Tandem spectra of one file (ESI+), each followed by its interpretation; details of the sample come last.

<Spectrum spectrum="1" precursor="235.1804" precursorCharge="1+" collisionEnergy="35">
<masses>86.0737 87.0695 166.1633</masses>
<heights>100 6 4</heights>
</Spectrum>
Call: Ion formula probably C14H23N2O+. A better scan would help confirm this. Confidence 0.70. It comes off at 26.1 min.

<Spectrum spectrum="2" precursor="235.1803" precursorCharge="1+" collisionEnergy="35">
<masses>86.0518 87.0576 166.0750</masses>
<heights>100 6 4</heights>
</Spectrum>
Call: Ion formula probably C14H23N2O+. A better scan would help confirm this. Much of the strong signal is not assigned to this ion. It comes off at 26.1 min.

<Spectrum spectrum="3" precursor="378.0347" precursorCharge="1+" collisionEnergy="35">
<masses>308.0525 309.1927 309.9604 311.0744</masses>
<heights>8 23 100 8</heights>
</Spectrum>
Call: Reads as inorganic or metal-containing ion. A better scan would help confirm this. Confidence 0.78. It comes off at 26.1 min.

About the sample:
Listed for the study as a whole: Jatropha curcas, blank sample
Instrument: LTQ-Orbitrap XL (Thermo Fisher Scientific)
Sample metadata: dev stage: stage 2; isolate: KDRI2022_SE15_JC0002; tissue: fruit
Dataset: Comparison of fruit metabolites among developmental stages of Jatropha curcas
